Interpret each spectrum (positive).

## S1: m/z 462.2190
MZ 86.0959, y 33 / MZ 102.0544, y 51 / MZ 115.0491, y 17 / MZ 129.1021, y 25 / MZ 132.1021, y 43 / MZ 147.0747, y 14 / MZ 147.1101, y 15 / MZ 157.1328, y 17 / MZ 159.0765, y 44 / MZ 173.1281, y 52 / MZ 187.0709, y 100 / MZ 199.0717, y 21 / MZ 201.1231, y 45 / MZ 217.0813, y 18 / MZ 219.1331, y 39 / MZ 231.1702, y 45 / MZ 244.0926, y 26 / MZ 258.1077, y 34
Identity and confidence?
Small ions: 173.1281 C8H17N2O2+, 132.1021 C6H14NO2+, 102.0544 C4H8NO2+. tR 63 s.

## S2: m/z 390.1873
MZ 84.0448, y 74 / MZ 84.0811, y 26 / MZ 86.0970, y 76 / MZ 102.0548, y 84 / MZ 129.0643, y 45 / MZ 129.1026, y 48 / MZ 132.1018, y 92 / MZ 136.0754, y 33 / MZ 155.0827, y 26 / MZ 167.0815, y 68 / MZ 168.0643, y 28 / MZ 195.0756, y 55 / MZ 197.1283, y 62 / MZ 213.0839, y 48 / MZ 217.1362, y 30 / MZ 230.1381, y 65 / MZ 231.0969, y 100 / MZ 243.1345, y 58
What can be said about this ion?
Fragment formulas: 231.0969 C9H15N2O5+, 132.1018 C6H14NO2+, 102.0548 C4H8NO2+, 86.0970 C5H12N+. Tentative composition C16H28N3O8+. tR 64 s.
Chance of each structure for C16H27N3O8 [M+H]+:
Glu-Glu-Leu, CC(C)CC(NC(=O)C(CCC(=O)O)NC(=O)C(N)CCC(=O)O)C(=O)O: 8%
Glu-Glu-Ile, CCC(C)C(NC(=O)C(CCC(=O)O)NC(=O)C(N)CCC(=O)O)C(=O)O: 5%
other: 87%

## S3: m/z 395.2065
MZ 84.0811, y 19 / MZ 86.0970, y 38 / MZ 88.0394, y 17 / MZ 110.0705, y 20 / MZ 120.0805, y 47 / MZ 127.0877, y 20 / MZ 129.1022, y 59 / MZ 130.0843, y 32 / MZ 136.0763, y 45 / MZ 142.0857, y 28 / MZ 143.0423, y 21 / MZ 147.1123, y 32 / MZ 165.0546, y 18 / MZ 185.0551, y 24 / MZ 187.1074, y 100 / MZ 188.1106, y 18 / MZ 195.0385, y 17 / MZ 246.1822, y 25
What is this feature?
Small ions: 147.1123 C6H15N2O2+, 110.0705 C5H8N3+, 86.0970 C5H12N+. tR 64 s.

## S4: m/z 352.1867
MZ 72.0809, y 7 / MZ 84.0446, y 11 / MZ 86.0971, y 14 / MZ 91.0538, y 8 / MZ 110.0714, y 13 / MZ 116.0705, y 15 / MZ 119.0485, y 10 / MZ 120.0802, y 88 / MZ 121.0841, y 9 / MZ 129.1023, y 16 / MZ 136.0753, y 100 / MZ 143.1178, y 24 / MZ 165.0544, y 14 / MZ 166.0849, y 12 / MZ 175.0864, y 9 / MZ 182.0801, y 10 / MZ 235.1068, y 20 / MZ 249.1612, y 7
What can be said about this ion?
Peaks explained: 143.1178 C7H15N2O+, 136.0753 C8H10NO+. Tentative composition C17H26N3O5+. tR 66 s.
Chance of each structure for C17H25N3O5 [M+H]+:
Gly-Leu-Tyr, CC(C)CC(NC(=O)CN)C(=O)NC(Cc1ccc(O)cc1)C(=O)O: 15%
Val-Ala-Tyr, CC(NC(=O)C(N)C(C)C)C(=O)NC(Cc1ccc(O)cc1)C(=O)O: 4%
other: 81%

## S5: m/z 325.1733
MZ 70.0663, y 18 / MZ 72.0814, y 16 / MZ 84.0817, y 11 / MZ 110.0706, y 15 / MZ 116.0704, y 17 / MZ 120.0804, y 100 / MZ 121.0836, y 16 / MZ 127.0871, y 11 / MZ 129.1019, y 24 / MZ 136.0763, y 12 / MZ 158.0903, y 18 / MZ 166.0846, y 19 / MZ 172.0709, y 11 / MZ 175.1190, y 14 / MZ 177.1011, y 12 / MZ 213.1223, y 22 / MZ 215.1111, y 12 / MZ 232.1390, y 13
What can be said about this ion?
Likely formula C14H26N2O5 ([M+Na]+, ion C14H26N2NaO5+). This ion alone may not settle the call. tR 67 s.

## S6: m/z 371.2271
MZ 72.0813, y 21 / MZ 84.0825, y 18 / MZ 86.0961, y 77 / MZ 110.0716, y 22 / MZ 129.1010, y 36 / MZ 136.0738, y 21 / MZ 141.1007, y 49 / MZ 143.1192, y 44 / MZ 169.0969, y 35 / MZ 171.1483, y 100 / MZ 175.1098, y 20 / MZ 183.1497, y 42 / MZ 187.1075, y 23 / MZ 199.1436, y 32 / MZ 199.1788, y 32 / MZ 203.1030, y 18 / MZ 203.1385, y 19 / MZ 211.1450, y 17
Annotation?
Small ions: 169.0969 C8H13N2O2+, 86.0961 C5H12N+, 72.0813 C4H10N+. tR 71 s.

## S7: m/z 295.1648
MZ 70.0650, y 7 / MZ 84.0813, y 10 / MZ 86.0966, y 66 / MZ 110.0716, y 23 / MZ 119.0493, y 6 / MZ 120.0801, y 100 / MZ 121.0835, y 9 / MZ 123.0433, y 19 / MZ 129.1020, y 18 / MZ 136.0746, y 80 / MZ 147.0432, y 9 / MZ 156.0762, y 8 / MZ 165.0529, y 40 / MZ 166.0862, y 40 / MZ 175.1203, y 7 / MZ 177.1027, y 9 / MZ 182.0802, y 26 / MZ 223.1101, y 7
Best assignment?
Fragment formulas: 136.0746 C8H10NO+, 86.0966 C5H12N+. Tentatively H-Leu-Tyr-OH, CC(C)CC(N)C(=O)NC(Cc1ccc(O)cc1)C(=O)O or a related isomer (C15H22N2O4, [M+H]+). Likely class: Carboxylic acids and derivatives. tR 71 s.
Chance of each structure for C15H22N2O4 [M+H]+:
H-Leu-Tyr-OH, CC(C)CC(N)C(=O)NC(Cc1ccc(O)cc1)C(=O)O: 54%
Ile-Tyr, CCC(C)C(N)C(=O)NC(Cc1ccc(O)cc1)C(=O)O: 9%
other: 37%

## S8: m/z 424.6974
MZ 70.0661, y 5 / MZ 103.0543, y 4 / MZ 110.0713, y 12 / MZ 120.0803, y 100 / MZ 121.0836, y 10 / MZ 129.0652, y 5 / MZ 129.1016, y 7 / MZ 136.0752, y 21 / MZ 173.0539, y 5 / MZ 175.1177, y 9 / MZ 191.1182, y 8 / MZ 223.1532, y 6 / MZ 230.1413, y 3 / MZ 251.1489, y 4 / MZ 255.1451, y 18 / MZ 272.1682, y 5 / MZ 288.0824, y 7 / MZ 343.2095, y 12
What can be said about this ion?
Small ions: 129.0652 C5H9N2O2+. tR 75 s.

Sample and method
Source given for the study: food metagenome
Acquired on: maXis
Sample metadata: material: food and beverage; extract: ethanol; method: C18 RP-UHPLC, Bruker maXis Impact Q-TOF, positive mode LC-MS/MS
Study: Global Foodomics dataset 3500
Keywords: food
